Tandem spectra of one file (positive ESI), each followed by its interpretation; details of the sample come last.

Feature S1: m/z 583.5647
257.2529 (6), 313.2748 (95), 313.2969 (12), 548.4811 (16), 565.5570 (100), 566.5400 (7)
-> Best ion formula, uncertain: C37H75O4+. This ion alone may not settle the call. Confidence 0.69. RT 8.8 min.
Peaks:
  313.2748 C19H37O3+
  565.5570 C37H73O3+

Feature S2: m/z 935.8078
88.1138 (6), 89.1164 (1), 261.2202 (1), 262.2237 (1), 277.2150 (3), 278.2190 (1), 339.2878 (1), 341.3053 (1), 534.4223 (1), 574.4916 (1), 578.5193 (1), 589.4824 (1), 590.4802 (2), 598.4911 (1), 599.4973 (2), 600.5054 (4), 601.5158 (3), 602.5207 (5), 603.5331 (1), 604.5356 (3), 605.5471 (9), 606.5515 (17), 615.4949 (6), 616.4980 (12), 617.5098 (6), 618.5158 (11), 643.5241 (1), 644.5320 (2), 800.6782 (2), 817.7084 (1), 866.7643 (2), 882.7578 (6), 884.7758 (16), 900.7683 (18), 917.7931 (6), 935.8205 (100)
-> Best ion formula, uncertain: C57H108NO8+. The selected precursor is its M+1 isotope peak. RT 9.4 min.

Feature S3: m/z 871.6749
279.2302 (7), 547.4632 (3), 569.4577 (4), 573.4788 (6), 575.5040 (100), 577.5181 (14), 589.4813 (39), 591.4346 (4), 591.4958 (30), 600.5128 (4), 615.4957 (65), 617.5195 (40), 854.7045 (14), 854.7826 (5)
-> Best ion formula, uncertain: C55H92NaO6+. RT 9.6 min.
Peaks:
  591.4346 C37H60NaO4+

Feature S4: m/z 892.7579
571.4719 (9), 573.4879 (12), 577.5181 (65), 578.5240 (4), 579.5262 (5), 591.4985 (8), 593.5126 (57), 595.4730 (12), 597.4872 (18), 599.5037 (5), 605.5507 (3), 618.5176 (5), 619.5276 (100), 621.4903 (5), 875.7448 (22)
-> Best ion formula, uncertain: C52H103NNaO8+. This ion alone may not settle the call. Confidence 0.52. RT 9.6 min.
Peaks:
  573.4879 C35H66NaO4+
  591.4985 C35H68NaO5+
  619.5276 C37H72NaO5+

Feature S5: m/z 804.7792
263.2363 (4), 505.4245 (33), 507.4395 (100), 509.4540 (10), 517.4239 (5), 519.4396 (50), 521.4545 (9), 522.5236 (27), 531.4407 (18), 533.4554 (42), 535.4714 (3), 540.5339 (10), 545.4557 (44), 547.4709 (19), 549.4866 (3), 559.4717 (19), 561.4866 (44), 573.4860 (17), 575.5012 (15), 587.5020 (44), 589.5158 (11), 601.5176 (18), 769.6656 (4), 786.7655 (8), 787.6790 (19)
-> Best ion formula, uncertain: C52H102NO4+. Some main peaks are unassigned, so the spectrum may be mixed. RT 9.7 min.

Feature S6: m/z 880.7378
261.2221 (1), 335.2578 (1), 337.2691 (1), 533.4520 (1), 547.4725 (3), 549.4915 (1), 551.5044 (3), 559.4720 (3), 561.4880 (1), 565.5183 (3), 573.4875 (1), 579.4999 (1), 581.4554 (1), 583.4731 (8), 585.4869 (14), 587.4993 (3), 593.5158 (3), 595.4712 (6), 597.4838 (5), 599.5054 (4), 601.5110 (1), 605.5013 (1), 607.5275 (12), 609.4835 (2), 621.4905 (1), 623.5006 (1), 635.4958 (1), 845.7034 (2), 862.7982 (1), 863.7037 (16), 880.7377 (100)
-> The ion is C56H98NO6+. Likely class: Glycerolipids. Confidence 0.98. RT 9.7 min.
Peaks:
  261.2221 C18H29O+
  533.4520 C34H61O4+
  547.4725 C35H63O4+
  551.5044 C35H67O4+
  559.4720 C36H63O4+
  561.4880 C36H65O4+
  565.5183 C36H69O4+
  573.4875 C37H65O4+
  579.4999 C36H67O5+
  581.4554 C38H61O4+
  583.4731 C38H63O4+
  585.4869 C38H65O4+
  587.4993 C38H67O4+
  595.4712 C39H63O4+
  597.4838 C39H65O4+
  599.5054 C39H67O4+
  607.5275 C38H71O5+
  609.4835 C40H65O4+
  621.4905 C41H65O4+
  623.5006 C41H67O4+
  845.7034 C56H93O5+
  880.7377 C56H98NO6+ (precursor)

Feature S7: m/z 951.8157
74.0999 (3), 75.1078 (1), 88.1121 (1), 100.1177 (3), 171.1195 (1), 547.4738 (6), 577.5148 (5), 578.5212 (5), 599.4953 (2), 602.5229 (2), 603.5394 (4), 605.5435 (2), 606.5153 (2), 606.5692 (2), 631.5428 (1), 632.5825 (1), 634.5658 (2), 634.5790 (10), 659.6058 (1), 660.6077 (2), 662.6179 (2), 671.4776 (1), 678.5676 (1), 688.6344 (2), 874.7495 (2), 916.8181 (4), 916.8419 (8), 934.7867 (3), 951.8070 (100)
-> Neutral losses: NH3 to 934.7867. Low-mass fragments fit 88.1121 C5H14N+. RT 9.8 min.

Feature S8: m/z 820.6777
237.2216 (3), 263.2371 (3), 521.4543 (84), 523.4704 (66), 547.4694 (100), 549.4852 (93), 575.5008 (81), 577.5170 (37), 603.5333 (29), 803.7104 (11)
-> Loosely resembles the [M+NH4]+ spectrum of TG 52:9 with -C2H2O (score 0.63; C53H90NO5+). RT 10.0 min.

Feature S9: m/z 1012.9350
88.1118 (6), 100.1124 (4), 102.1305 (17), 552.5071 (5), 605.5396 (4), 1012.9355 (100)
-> Low-mass fragments fit 100.1124 C6H14N+, 88.1118 C5H14N+. RT 10.7 min.

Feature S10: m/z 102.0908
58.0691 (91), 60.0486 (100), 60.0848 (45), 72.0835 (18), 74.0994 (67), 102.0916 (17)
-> Best ion formula, uncertain: C5H12NO+. RT 11.1 min.

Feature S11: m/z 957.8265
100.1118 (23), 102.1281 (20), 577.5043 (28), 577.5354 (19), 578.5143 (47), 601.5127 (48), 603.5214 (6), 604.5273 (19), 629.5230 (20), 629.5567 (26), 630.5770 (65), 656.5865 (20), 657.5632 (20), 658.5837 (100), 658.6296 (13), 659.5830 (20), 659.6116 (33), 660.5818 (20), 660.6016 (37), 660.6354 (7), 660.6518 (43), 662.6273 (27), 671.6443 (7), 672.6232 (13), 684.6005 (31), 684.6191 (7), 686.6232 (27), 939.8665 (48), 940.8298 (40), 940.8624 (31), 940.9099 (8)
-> Low-mass fragments fit 102.1281 C6H16N+, 100.1118 C6H14N+. RT 11.2 min.

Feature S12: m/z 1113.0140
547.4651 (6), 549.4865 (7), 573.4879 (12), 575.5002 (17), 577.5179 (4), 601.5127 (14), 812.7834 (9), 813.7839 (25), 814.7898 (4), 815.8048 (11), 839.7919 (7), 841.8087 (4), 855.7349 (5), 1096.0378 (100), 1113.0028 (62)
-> Best ion formula, uncertain: C71H134NO7+. This ion alone may not settle the call. Some main peaks are unassigned, so the spectrum may be mixed. RT 11.3 min.

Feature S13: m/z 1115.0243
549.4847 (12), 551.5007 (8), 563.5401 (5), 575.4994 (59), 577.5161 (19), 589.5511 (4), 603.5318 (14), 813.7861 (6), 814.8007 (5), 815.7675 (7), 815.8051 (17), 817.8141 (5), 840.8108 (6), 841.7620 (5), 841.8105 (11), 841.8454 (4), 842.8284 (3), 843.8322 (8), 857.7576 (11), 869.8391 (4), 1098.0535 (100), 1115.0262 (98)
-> Best ion formula, uncertain: C71H136NO7+. This ion alone may not settle the call. Some main peaks are unassigned, so the spectrum may be mixed. RT 11.5 min.

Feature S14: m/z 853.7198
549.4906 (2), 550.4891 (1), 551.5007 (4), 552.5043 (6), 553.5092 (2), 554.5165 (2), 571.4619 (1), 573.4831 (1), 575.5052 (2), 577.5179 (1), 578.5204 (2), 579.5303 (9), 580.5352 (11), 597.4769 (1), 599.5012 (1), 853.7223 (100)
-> The ion is C53H98NaO6+. This ion alone may not settle the call. RT 11.6 min.

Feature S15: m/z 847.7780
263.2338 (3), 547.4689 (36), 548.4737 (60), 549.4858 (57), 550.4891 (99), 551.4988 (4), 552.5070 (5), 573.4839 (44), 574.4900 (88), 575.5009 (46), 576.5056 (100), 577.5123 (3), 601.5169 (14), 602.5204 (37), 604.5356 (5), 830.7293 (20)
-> Best ion formula, uncertain: C54H103O6+. RT 11.7 min.

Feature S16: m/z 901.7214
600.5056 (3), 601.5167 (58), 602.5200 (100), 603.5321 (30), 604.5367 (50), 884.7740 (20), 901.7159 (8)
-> Best ion formula, uncertain: C57H98NaO6+. RT 11.8 min.

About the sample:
Organism: Homo sapiens
Sample metadata: treatment: vehicle control (untreated); material: white adipose tissue; method: positive ion mode
Study: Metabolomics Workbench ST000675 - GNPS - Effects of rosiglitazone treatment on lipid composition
Keywords: Metabolomics Workbench, ST000675, MS analysis
